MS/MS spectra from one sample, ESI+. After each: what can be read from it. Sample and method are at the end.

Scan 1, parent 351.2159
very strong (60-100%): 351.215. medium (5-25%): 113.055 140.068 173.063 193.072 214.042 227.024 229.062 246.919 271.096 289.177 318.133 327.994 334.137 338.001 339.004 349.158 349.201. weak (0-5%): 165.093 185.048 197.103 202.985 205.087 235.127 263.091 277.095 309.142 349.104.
Tentative composition C20H31O5+. This scan alone may not settle the call. Retention 213 s.

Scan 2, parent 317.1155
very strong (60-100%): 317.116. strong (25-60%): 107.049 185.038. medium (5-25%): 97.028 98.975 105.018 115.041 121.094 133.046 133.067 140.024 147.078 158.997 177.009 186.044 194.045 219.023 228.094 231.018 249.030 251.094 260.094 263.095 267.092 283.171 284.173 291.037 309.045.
Tentative composition C19H18NaO3+. Another ion of the same compound would help confirm this. Some main peaks are unassigned, so the spectrum may be mixed. Retention 208 s.

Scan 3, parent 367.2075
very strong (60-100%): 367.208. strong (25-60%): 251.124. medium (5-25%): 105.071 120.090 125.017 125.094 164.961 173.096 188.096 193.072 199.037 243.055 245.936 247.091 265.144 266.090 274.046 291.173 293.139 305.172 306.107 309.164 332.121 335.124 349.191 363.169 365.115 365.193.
The ion is C18H32NaO6+. This scan alone may not settle the call. Retention 193 s.

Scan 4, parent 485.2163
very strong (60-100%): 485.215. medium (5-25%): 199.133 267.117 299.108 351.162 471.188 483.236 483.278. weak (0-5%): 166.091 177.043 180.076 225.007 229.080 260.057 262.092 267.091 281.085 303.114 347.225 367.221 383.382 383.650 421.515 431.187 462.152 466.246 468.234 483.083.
Tentative composition C25H34NaO8+. This scan alone may not settle the call. Retention 214 s.

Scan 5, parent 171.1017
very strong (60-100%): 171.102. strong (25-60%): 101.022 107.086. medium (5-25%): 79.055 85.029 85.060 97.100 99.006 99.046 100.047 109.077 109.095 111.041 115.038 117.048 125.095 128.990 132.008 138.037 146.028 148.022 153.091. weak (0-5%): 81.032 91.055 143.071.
The ion is C9H15O3+. Retention 232 s.

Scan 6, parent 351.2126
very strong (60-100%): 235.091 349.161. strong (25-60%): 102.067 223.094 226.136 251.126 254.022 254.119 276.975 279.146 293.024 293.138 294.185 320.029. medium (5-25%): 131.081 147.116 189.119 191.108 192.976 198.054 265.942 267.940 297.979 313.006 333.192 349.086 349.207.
Low-mass fragments fit 147.116 C11H15+, 131.081 C5H11N2O2+. Retention 195 s.

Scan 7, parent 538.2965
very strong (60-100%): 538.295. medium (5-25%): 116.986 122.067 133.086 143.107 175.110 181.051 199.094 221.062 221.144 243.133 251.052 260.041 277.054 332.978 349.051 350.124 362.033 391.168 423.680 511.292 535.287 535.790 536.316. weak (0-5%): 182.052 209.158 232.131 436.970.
Tentative composition C26H45NNaO9+. Another ion of the same compound would help confirm this. Retention 200 s.

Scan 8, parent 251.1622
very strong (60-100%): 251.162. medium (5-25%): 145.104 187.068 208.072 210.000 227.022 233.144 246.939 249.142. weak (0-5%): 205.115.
Tentative composition C13H24NaO3+. This scan alone may not settle the call. Retention 223 s.

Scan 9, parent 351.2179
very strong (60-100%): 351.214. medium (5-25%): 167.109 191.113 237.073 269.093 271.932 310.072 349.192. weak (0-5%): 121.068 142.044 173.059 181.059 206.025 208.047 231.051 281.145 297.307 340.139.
Tentative composition C20H31O5+. This scan alone may not settle the call. Retention 214 s.

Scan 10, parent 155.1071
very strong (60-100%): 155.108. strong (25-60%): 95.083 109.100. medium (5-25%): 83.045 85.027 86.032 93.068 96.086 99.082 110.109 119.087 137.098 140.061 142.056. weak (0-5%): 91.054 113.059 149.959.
The ion is C9H15O2+. This scan alone may not settle the call. Retention 203 s.

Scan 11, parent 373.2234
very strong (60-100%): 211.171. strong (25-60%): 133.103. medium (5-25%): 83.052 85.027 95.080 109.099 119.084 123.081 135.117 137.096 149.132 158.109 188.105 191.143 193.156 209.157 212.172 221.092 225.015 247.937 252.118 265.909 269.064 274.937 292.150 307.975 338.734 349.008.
Likely formula C19H32O7 ([M+H]+, ion C19H33O7+). Retention 178 s.

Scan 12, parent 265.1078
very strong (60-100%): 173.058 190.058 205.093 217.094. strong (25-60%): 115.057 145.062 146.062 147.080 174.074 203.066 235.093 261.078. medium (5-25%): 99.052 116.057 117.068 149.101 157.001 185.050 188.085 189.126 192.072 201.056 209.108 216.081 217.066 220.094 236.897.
The ion is C14H17O5+. This scan alone may not settle the call. Retention 174 s.

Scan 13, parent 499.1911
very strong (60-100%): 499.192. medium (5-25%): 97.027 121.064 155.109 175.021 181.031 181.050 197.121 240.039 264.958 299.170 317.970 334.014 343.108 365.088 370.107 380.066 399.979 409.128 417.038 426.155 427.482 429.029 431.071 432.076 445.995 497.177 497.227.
Tentative composition C25H32NaO9+. This scan alone may not settle the call. Retention 186 s.

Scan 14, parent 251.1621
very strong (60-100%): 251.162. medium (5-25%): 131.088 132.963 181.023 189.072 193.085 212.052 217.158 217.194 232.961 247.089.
Tentative composition C13H24NaO3+. This scan alone may not settle the call. Retention 222 s.

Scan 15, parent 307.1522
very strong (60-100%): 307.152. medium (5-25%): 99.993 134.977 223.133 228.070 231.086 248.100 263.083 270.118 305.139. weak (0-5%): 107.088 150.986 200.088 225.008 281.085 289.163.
Tentative composition C15H24NaO5+. This scan alone may not settle the call. Retention 174 s.
